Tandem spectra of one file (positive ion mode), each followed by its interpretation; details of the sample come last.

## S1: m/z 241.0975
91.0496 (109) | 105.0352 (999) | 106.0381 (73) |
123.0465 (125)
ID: Formula candidates: C11H14FN2O3+ (score 0.20, explains 100%). RT = 662 s

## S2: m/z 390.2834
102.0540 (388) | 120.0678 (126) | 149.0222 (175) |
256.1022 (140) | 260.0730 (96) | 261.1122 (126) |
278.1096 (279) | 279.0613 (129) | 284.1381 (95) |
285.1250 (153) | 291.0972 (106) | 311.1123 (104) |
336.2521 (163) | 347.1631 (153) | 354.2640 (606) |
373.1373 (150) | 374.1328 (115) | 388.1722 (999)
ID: Neutral losses: 3 H2O to 336.2521. By mass alone: 102.0540 C4H8NO2+. RT = 665 s

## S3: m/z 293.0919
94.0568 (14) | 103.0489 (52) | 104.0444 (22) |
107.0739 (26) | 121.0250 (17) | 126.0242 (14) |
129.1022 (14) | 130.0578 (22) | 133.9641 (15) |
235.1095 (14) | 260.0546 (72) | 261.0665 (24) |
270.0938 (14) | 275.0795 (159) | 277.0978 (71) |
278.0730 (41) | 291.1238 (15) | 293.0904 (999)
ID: Neutral losses: H2O to 275.0795, CH4O to 261.0665. RT = 673 s

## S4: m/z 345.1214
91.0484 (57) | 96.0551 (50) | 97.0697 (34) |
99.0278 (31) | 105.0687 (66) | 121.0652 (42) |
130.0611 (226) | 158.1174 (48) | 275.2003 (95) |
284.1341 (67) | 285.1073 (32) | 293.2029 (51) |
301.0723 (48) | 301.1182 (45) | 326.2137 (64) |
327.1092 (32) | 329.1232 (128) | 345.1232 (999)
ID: Neutral losses: H2O to 327.1092. RT = 677 s

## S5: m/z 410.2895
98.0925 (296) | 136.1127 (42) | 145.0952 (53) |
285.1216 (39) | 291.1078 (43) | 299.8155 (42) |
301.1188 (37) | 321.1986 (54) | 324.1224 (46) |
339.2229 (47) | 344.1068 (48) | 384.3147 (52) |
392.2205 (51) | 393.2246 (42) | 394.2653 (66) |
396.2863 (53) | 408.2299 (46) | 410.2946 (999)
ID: By mass alone: 136.1127 C9H14N+. RT = 680 s

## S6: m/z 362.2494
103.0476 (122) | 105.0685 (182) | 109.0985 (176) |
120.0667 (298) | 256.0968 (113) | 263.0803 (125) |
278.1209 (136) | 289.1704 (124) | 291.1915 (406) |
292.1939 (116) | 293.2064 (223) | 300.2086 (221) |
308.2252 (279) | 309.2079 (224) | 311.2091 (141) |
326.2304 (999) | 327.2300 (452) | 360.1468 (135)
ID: Tentative composition C18H36NO6+. The call may need more than this one scan. RT = 683 s

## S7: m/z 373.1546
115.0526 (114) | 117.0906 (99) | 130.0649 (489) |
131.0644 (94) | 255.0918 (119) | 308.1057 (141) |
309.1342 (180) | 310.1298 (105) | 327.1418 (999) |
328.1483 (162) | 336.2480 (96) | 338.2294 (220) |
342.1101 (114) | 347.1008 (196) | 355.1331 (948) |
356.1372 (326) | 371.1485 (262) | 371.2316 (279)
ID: Neutral losses: CH5N to 342.1101, CH2O2 + H2O to 309.1342. RT = 684 s

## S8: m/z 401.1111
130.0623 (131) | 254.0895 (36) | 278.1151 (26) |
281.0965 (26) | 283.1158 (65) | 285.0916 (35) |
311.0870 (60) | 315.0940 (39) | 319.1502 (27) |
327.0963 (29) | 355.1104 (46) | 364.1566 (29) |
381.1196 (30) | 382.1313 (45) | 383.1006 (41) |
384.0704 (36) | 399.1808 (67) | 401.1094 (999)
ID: Neutral losses: H2O to 383.1006. RT = 688 s

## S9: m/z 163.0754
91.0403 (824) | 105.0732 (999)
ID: The ion is C10H11O2+. A better scan would help confirm this. Some main peaks are unassigned, so the spectrum may be mixed. RT = 690 s

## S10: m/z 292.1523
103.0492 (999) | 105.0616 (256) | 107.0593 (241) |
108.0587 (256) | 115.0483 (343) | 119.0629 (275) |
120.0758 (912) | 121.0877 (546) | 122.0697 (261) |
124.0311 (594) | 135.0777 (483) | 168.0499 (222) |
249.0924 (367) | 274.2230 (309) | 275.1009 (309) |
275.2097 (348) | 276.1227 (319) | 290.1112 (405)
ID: By mass alone: 115.0483 C4H7N2O2+. RT = 690 s

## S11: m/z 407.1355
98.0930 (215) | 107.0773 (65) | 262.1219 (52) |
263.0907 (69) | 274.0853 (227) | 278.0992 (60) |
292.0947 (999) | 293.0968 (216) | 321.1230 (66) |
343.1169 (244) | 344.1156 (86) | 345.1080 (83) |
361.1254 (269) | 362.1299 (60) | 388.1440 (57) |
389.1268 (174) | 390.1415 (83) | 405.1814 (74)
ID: Formula candidates: C24H18F3N2O+ (score 0.81, explains 76%); C21H19N4O5+ (score 0.15, explains 72%). The first would be C24H17F3N2O as [M+H]+. If C24H18F3N2O+: assigned ions: 389.1268 C24H16F3N2+, 345.1080 C23H15F2O+, 278.0992 C18H13FNO+, 274.0853 C16H11F3N+, 262.1219 C18H16NO+. RT = 694 s

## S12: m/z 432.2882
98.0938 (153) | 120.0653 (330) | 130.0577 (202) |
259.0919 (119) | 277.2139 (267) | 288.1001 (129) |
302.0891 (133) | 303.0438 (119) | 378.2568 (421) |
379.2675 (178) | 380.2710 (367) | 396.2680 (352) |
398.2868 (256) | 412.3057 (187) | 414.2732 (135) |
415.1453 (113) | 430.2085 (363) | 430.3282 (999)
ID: The ion is C27H39NNaO2+. Another ion of the same compound would help confirm this. Some main peaks are unassigned, so the spectrum may be mixed. RT = 700 s

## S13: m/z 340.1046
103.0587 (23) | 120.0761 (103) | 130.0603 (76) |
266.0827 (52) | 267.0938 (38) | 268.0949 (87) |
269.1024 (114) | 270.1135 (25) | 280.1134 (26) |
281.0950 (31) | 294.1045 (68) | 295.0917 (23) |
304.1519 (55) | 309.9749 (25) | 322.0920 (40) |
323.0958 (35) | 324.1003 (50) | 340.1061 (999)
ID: Neutral losses: H2O to 322.0920. Formula candidates: C13H19NNaO8+ (score 0.16, explains 73%). RT = 706 s

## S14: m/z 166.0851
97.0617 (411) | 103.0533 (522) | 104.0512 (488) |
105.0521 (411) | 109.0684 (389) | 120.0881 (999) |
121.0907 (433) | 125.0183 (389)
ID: Tentative composition C7H13NNaO2+. Another ion of the same compound would help confirm this. Some main peaks are unassigned, so the spectrum may be mixed. RT = 711 s

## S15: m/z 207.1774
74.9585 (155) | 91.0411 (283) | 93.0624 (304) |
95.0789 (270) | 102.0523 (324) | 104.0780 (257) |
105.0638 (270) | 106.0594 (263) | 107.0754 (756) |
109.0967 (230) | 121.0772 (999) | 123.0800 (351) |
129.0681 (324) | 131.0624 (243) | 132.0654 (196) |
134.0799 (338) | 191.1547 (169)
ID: By mass alone: 105.0638 C3H9N2O2+. RT = 724 s

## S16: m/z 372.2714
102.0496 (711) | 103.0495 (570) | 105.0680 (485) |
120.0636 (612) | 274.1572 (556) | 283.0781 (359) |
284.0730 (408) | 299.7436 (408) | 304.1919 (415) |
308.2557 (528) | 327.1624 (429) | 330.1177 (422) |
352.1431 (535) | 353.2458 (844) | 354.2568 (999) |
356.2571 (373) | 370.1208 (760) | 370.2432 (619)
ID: Tentative composition C20H38NO5+. Another ion of the same compound would help confirm this. Some main peaks are unassigned, so the spectrum may be mixed. RT = 727 s

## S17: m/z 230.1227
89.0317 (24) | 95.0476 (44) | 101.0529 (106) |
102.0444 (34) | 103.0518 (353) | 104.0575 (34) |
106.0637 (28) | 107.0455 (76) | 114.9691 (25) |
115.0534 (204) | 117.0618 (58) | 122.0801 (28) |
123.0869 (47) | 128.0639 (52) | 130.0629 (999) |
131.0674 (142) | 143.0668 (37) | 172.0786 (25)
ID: Formula candidates: C11H20NO2S+ (score 0.12, explains 58%). RT = 728 s

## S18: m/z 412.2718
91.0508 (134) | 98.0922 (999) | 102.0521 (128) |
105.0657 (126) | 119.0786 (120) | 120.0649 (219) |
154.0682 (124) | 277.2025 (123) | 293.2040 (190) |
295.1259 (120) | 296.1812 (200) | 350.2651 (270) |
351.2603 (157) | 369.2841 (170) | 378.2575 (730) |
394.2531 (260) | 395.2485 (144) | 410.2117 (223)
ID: Tentative composition C20H39NNaO6+. Another ion of the same compound would help confirm this. RT = 731 s

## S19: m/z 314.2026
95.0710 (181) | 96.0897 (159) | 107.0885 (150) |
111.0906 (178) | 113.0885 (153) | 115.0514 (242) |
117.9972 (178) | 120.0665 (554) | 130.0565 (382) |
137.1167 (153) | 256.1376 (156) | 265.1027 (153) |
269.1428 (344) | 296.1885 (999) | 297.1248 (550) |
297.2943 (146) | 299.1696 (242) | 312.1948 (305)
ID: Neutral losses: H2O to 296.1885, C2H7N to 269.1428. RT = 731 s

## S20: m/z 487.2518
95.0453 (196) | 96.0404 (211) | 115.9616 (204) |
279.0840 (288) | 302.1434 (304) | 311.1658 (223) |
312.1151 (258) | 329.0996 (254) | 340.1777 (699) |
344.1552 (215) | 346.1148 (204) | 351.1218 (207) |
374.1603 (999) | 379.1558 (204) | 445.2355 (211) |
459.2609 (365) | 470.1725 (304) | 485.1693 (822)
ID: Neutral losses: C2H2O to 445.2355. RT = 746 s

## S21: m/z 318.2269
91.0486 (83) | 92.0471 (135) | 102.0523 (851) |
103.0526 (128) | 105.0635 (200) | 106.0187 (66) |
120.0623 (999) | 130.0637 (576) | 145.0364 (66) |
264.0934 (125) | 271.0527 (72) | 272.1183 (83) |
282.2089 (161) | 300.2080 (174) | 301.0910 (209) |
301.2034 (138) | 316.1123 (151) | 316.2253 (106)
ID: By mass alone: 105.0635 C3H9N2O2+. RT = 748 s

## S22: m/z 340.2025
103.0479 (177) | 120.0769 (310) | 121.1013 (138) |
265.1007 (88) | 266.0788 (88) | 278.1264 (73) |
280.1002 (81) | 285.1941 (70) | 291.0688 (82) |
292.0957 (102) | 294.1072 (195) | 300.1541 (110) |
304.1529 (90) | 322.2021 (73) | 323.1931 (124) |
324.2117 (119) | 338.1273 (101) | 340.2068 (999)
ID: By mass alone: 121.1013 C9H13+, 103.0479 C3H7N2O2+. RT = 748 s

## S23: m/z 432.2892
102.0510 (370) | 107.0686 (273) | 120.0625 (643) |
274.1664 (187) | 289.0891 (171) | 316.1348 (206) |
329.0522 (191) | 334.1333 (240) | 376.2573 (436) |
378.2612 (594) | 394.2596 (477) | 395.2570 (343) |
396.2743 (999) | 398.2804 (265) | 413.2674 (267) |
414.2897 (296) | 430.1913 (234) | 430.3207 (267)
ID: By mass alone: 107.0686 C4H11O3+. RT = 749 s

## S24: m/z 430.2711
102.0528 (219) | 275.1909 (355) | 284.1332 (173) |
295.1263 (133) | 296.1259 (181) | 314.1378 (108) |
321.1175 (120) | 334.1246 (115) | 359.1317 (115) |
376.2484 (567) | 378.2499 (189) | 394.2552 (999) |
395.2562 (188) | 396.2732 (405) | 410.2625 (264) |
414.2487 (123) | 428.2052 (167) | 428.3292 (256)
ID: Neutral losses: HF to 410.2625. By mass alone: 102.0528 C4H8NO2+. RT = 751 s

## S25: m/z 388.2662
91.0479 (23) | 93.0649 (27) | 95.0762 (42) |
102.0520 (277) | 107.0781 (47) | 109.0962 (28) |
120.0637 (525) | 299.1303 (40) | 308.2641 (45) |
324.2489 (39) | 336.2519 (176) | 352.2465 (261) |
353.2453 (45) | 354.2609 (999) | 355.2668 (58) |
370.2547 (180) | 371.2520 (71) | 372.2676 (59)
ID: Neutral losses: H2O to 370.2547. By mass alone: 120.0637 C4H10NO3+. RT = 757 s

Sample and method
Sample origin: Bacteria (unidentified marine isolate)
Acquired on: micrOTOF-Q II
Run details: medium: A1 liquid medium; material: bacterial culture extract; insecticidal activity class: C; extract: ethyl acetate; method: C18 reverse phase, ESI positive, micrOTOF-Q II
Data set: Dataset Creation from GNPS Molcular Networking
